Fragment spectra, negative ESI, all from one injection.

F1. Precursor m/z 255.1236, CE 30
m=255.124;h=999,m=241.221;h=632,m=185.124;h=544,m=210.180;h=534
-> Composition C13H19O5-; not identified further. A better scan would help confirm this. The spectrum may be mixed. RT = 692 s

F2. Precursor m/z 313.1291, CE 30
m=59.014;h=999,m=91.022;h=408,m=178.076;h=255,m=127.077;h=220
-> Best ion formula, uncertain: C15H21O7-. Confidence 0.69. The spectrum may be mixed. RT = 692 s

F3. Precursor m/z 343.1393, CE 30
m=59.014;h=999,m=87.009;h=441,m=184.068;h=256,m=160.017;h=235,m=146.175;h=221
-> Best ion formula, uncertain: C16H23O8-. A better scan would help confirm this. Confidence 0.89. The spectrum may be mixed. RT = 692 s

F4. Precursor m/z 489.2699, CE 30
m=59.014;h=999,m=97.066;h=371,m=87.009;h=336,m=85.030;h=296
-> Best ion formula, uncertain: C24H41O10-. Confidence 0.71. The spectrum may be mixed. RT = 693 s

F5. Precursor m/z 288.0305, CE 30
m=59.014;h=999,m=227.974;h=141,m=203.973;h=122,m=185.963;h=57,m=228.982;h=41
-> Ranked ion formulas (unconfirmed): C11H12Cl2N3O2- (score 0.15, explains 75%). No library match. The spectrum may be mixed. RT = 693 s

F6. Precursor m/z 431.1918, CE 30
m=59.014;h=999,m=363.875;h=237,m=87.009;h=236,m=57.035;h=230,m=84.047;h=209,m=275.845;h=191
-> Best ion formula, uncertain: C20H31O10-. Confidence 0.62. The spectrum may be mixed. RT = 691 s

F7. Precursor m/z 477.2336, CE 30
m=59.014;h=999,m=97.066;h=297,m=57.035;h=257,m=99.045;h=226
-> Best ion formula, uncertain: C22H37O11-. Confidence 0.79. The spectrum may be mixed. RT = 691 s

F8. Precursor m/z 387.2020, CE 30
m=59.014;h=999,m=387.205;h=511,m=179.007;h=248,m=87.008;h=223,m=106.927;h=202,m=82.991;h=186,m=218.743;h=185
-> Ranked ion formulas (unconfirmed): C19H31O8- (score 0.68, explains 45%). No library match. The spectrum may be mixed. RT = 690 s

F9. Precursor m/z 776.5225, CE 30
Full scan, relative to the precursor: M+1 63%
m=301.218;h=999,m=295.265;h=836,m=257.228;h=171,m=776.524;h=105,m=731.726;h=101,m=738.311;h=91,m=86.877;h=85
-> Best ion formula, uncertain: C44H75NO8P-. RT = 692 s

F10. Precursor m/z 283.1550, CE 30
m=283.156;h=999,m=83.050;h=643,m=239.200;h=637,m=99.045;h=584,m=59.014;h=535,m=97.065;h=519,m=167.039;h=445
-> Composition C15H23O5-; not identified further. A better scan would help confirm this. Confidence 0.93. The spectrum may be mixed. RT = 690 s

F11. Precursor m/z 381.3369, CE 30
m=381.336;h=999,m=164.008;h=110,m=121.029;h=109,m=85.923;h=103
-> Best ion formula, uncertain: C24H45O3-. A better scan would help confirm this. The spectrum may be mixed. RT = 692 s

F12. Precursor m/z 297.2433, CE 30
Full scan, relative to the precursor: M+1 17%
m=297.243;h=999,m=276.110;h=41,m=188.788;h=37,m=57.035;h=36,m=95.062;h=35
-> Best ion formula, uncertain: C18H33O3-. RT = 692 s

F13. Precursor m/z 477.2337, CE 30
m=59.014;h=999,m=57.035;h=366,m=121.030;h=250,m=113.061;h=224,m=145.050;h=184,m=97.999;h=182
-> Composition C22H37O11-; not identified further. A better scan would help confirm this. Confidence 0.94. The spectrum may be mixed. RT = 692 s

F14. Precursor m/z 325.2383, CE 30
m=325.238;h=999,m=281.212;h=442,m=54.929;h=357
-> Best ion formula, uncertain: C19H33O4-. A better scan would help confirm this. Confidence 0.83. The spectrum may be mixed. RT = 692 s

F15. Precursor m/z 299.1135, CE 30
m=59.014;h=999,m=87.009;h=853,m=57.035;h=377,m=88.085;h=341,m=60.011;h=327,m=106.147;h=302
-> Best ion formula, uncertain: C14H19O7-. Confidence 0.59. The spectrum may be mixed. RT = 692 s

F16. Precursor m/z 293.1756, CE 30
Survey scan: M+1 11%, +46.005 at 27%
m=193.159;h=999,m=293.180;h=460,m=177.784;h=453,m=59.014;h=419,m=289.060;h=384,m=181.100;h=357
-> Best ion formula, uncertain: C17H25O4-. Confidence 0.86. RT = 691 s

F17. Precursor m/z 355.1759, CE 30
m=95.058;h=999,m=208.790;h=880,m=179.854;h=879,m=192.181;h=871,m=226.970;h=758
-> Best ion formula, uncertain: C18H27O7-. A better scan would help confirm this. Some main peaks are unassigned, so the spectrum may be mixed. The spectrum may be mixed. RT = 692 s

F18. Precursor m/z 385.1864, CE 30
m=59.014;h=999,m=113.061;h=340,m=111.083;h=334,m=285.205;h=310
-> Best ion formula, uncertain: C19H29O8-. Confidence 0.66. The spectrum may be mixed. RT = 691 s

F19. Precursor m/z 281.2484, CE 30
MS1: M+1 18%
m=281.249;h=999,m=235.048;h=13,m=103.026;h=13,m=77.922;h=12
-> Best ion formula, uncertain: C18H33O2-. Possibly formed in the source. RT = 692 s

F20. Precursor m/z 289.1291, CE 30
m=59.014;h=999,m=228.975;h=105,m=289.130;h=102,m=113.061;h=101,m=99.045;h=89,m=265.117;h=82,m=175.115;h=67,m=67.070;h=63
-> Best ion formula, uncertain: C13H21O7-. Confidence 0.80. The spectrum may be mixed. RT = 692 s

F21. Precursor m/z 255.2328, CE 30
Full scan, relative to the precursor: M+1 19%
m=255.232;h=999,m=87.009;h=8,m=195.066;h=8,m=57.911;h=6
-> Best ion formula, uncertain: C16H31O2-. A better scan would help confirm this. RT = 693 s

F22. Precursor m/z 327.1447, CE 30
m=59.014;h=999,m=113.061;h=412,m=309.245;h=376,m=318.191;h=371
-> Best ion formula, uncertain: C16H23O7-. Confidence 0.78. The spectrum may be mixed. RT = 691 s

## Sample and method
MS platform: Thermo Orbitrap ID-X Tribrid
Sample: run type: pooled QC; method: negative mode lipidomics, C18; material: Worms; chromatography: Reversed phase; Thermo Accucore Vanquish C18+ UHPLC (100 x 2.1mm, 1.5um)
Project: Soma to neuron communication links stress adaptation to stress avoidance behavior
